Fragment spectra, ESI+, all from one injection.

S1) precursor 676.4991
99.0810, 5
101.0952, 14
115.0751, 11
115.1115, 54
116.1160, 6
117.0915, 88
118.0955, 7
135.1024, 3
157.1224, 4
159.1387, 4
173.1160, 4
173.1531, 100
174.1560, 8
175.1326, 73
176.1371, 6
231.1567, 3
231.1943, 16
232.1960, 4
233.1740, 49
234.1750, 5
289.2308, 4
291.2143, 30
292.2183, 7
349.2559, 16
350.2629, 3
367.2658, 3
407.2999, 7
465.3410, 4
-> Low-mass fragments fit 99.0810 C6H11O+. Tentative formulas, best first: C36H70NO10+ (score 0.19, explains 86%). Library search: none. Retention time: 564 s.

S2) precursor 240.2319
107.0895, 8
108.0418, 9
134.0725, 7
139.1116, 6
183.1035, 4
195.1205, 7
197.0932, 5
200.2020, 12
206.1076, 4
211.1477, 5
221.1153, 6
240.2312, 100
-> Tentative composition C15H30NO+. Retention time: 569 s.

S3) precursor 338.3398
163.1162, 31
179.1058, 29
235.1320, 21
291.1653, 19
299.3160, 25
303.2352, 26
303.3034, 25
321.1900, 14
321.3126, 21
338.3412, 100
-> Composition C22H44NO+; not identified further. This scan alone may not settle the call. Retention time: 570 s.

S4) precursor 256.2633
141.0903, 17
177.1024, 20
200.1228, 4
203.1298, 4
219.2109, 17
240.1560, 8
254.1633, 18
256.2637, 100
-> Tentative composition C16H34NO+. Retention time: 572 s.

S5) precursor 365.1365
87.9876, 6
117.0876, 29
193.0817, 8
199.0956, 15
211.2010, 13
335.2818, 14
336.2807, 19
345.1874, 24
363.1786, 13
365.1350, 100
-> Tentative composition C20H22NaO5+. Another ion of the same compound would help confirm this. Retention time: 573 s.

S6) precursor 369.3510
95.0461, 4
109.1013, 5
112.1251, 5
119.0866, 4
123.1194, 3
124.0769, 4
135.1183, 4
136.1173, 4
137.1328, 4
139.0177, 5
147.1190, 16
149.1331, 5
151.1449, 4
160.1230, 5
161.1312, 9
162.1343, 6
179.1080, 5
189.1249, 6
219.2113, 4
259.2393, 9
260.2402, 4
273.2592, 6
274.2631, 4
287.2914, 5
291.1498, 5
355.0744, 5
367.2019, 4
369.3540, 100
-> Tentative composition C27H45+. Retention time: 577 s.

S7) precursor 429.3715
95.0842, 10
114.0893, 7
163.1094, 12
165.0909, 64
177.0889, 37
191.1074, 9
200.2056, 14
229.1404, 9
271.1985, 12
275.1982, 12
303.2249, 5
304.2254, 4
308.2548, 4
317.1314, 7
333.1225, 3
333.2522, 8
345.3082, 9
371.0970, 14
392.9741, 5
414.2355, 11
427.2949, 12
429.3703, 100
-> Composition C29H49O2+; not identified further. Retention time: 583 s.

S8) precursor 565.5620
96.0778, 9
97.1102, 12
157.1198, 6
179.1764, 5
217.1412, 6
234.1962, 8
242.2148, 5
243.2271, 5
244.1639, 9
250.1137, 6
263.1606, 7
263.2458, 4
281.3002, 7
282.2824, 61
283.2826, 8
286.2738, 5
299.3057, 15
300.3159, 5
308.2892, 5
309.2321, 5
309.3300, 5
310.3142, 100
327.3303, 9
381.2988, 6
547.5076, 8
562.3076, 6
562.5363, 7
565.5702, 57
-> Composition C36H73N2O2+; not identified further. This scan alone may not settle the call. Much of the strong signal is not assigned to this ion. Retention time: 587 s.

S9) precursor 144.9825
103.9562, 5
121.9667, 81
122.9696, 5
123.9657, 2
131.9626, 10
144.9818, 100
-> Tentative composition C5H2N2NaS+. This scan alone may not settle the call. Retention time: 592 s.

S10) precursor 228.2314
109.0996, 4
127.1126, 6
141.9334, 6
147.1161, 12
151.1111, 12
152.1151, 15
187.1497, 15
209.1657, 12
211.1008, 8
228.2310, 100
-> Tentative composition C14H30NO+. Retention time: 592 s.

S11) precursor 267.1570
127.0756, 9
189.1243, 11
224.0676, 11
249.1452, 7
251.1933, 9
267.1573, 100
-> Tentative composition C13H24NaO4+. This scan alone may not settle the call. Confidence 0.79. Retention time: 594 s.
Structure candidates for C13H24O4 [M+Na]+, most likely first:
  CC(C)C(O)C1(C)CCC(C(=O)O)C(C)(C)O1 10%
  6-(1-hydroxybutyl)-2,2,6-trimethyloxane-3-carboxylic acid, CCCC(O)C1(C)CCC(C(=O)O)C(C)(C)O1 4%
  methyl 7-(2,2-dimethyl-1,3-dioxolan-4-yl)heptanoate, COC(=O)CCCCCCC1COC(C)(C)O1 3%
  none of these 83%
Peak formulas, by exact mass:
  m/z 127.0756 C7H11O2+
  m/z 189.1243 C11H18NaO+ loss of C2H6O3
  m/z 249.1452 C13H22NaO3+ loss of H2O
  m/z 267.1573 C13H24NaO4+ (precursor)

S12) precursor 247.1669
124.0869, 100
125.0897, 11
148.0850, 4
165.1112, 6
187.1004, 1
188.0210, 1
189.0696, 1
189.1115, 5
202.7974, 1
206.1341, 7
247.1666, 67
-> Composition C12H19N6+; not identified further. This scan alone may not settle the call. Confidence 0.95. Retention time: 595 s.
Peak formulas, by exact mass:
  m/z 124.0869 C6H10N3+
  m/z 247.1666 C12H19N6+ (precursor)

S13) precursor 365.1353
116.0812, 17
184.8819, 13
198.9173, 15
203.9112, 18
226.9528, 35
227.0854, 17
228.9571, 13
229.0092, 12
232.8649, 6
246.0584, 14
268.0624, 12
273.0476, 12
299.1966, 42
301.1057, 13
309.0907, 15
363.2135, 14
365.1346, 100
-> Tentative composition C20H22NaO5+. Another ion of the same compound would help confirm this. Much of the strong signal is not assigned to this ion. Retention time: 595 s.

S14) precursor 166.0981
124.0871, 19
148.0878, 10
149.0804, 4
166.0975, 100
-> C8H12N3O+; most likely C8H11N3O as [M+H]+. No structure assigned. This scan alone may not settle the call. Confidence 0.70. Retention time: 595 s.
Peak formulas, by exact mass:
  m/z 124.0871 C6H10N3+ loss of C2H2O
  m/z 148.0878 C8H10N3+ loss of H2O
  m/z 166.0975 C8H12N3O+ (precursor)

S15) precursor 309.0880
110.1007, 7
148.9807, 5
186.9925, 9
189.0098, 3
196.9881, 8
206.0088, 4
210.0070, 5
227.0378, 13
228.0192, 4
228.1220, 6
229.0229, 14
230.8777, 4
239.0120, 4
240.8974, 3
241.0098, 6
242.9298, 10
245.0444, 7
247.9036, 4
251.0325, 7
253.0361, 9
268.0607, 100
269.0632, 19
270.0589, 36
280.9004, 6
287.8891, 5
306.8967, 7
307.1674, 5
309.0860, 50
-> Tentative composition C17H14ClN4+. This scan alone may not settle the call. Much of the strong signal is not assigned to this ion. Retention time: 597 s.

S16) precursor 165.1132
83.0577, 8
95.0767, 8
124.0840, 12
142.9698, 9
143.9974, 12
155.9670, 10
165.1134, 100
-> Tentative composition C8H13N4+. This scan alone may not settle the call. Retention time: 598 s.

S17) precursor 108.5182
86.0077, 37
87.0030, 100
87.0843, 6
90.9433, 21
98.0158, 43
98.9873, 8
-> Reads as inorganic or metal-containing ion. This scan alone may not settle the call. Confidence 0.76. Retention time: 599 s.

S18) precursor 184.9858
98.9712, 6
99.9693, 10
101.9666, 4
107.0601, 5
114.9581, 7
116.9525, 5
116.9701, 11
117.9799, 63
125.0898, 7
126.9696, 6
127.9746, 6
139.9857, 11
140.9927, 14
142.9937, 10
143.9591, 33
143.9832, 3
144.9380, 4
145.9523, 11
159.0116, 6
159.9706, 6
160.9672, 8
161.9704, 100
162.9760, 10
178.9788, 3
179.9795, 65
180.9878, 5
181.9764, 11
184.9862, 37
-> Reads as inorganic or metal-containing ion. Confidence 0.80. Retention time: 599 s.

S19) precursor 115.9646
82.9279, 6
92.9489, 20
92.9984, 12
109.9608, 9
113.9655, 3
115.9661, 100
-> Reads as inorganic or metal-containing ion. Confidence 0.80. Retention time: 599 s.

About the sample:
Source: Homo sapiens
Mass spectrometer: maXis
Preparation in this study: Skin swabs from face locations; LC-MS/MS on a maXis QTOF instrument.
Material: facial skin swab
Treatment: Colgate facial cleanser
Time: day 1, 24 hours after first use
Data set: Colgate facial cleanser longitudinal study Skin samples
